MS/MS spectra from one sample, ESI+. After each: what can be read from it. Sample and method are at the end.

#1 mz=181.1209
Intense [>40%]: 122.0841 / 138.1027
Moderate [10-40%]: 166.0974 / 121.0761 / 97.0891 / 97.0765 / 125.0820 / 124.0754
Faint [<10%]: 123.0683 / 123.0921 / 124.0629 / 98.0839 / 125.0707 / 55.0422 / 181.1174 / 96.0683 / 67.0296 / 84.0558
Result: Fragments with one fitting formula: 166.0974 C8H12N3O+, 138.1027 C7H12N3+, 125.0820 C5H9N4+, 123.0921 C7H11N2+, 121.0761 C7H9N2+. Elutes at 15.2 min.

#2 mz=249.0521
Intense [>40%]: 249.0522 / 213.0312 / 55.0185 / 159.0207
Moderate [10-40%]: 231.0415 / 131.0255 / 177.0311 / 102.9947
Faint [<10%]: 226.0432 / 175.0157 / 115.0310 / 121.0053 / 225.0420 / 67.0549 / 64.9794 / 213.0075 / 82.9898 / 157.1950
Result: Tentative composition C9H14O6P+. Confidence 0.79. Elutes at 15.3 min.
Possible structures for C9H15O7P [M+H-H2O]+ (probability): 3-[bis(2-carboxyethyl)phosphoryl]propanoic acid, O=C(O)CCP(=O)(CCC(=O)O)CCC(=O)O (30%) | other (70%)
Peak assignments: 55.0185 = C3H3O+ | 121.0053 = C3H6O3P+ | 159.0207 = C6H8O3P+ (C3H6O3 lost) | 175.0157 = C6H8O4P+ (C3H6O2 lost) | 177.0311 = C6H10O4P+ (C3H4O2 lost) | 213.0312 = C9H10O4P+ (2 H2O lost) | 231.0415 = C9H12O5P+ (H2O lost) | 249.0522 = precursor

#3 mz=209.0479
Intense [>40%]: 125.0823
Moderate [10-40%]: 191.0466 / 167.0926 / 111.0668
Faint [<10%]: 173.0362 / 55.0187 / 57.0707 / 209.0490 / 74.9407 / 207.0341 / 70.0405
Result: Fragments with one fitting formula: 111.0668 C4H7N4+. Elutes at 15.3 min.

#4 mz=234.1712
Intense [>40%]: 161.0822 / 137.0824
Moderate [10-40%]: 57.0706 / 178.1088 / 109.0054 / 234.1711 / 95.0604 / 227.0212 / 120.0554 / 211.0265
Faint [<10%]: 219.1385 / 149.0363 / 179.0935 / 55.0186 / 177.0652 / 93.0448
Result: Likely formula C12H19N5 ([M+H]+, ion C12H20N5+). Confidence 0.73. Elutes at 15.3 min.
Peak assignments: 57.0706 = C4H9+ | 93.0448 = C5H5N2+ | 95.0604 = C5H7N2+ | 120.0554 = C6H6N3+ | 137.0824 = C6H9N4+ (C6H11N lost) | 161.0822 = C8H9N4+ (C4H11N lost) | 178.1088 = C8H12N5+ (C4H8 lost) | 234.1711 = precursor

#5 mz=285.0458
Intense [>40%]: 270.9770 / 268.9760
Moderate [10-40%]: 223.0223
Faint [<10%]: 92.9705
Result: Likely inorganic or metal-containing ion. A better scan would help confirm this. Confidence 0.78. Elutes at 15.3 min.

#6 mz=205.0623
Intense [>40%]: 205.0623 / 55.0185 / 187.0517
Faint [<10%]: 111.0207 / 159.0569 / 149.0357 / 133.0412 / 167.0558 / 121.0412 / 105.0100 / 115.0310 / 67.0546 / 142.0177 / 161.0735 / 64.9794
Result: Ranked ion formulas (unconfirmed): C8H14O4P+ (85% of fragment height); C13H10NaO+ (57% of fragment height). Losses from the precursor: H2O to 187.0517. Fragments with one fitting formula: 55.0185 C3H3O+. Elutes at 15.3 min.

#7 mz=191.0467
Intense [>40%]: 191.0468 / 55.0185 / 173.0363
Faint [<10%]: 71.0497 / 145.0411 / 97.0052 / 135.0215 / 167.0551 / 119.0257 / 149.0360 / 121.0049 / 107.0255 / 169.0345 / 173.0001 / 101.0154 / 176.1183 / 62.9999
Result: Tentative composition C7H12O4P+. Confidence 0.61. Elutes at 15.3 min.
Peak assignments: 55.0185 = C3H3O+ | 71.0497 = C4H7O+ | 97.0052 = CH6O3P+ (C6H6O lost) | 121.0049 = C3H6O3P+ (C4H6O lost) | 135.0215 = C4H8O3P+ (C3H4O lost) | 149.0360 = C5H10O3P+ (C2H2O lost) | 173.0363 = C7H10O3P+ (H2O lost) | 191.0468 = precursor

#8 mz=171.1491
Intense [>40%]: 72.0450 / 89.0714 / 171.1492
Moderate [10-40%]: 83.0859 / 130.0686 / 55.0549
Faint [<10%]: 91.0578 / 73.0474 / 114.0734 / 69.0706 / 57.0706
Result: Likely formula C9H18N2O ([M+H]+, ion C9H19N2O+). Confidence 0.89. Elutes at 15.3 min.
Possible structures for C9H18N2O [M+H]+ (probability): 3-Cyclohexyl-1,1-dimethylurea, CN(C)C(=O)NC1CCCCC1 (14%) | other (86%)
Peak assignments: 55.0549 = C4H7+ | 72.0450 = C3H6NO+ (C6H13N lost) | 83.0859 = C6H11+ (C3H8N2O lost) | 89.0714 = C3H9N2O+ (C6H10 lost) | 171.1492 = precursor

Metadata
MS platform: Q Exactive HF
Sample: run type: blank
Title: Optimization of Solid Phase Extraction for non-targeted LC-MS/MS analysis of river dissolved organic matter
